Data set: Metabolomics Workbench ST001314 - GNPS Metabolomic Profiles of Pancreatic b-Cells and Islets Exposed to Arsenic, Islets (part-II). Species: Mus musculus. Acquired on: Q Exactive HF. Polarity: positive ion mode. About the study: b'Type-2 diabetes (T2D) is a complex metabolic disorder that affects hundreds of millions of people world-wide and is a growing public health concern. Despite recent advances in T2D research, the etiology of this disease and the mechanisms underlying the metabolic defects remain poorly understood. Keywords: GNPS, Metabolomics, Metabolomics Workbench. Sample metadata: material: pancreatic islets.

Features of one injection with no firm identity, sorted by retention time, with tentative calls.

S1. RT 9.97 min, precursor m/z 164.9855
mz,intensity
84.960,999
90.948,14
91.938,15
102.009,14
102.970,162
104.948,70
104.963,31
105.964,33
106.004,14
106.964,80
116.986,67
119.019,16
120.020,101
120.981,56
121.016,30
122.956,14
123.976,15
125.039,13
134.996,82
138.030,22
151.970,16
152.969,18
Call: Likely inorganic or metal-containing ion. Estimated probability 0.80.

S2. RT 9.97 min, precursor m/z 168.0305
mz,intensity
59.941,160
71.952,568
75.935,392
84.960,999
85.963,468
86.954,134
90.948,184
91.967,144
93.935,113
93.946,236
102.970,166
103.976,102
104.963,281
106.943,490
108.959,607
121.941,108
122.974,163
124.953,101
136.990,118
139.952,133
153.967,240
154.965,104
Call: Likely inorganic or metal-containing ion. Estimated probability 0.80.

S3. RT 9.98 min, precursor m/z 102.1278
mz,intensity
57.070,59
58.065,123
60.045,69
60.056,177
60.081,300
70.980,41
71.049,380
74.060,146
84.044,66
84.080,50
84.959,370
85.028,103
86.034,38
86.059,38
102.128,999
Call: Composition C6H16N+; not identified further.

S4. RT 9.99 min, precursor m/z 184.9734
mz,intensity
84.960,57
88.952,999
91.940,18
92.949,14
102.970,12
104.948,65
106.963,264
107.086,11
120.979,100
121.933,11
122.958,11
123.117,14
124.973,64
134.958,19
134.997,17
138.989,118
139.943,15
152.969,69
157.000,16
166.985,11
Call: Likely inorganic or metal-containing ion. Estimated probability 0.80.

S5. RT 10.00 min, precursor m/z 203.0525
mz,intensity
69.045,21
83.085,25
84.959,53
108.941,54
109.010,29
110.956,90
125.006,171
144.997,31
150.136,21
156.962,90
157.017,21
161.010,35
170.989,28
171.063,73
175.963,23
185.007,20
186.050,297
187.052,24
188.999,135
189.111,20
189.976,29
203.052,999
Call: [M+H]+ of C12H10OS, probably Diphenylsulfoxide, [O-][S+](c1ccccc1)c1ccccc1.

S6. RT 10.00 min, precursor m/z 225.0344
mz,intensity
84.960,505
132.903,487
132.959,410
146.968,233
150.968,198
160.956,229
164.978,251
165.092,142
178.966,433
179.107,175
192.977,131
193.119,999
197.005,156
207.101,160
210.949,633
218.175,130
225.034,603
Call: Composition C12H10NaOS+; not identified further. This ion alone may not settle the call.

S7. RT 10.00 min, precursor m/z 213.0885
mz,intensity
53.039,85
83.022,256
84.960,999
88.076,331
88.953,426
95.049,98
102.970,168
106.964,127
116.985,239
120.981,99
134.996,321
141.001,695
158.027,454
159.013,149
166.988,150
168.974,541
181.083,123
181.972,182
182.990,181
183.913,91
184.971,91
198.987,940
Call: No formula scored well. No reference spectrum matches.

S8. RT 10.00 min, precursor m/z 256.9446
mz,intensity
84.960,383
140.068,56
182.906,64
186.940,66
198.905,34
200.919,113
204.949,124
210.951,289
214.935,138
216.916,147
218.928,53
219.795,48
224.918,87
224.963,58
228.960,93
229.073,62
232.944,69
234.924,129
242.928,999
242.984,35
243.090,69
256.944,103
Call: Likely inorganic or metal-containing ion. Estimated probability 0.80.
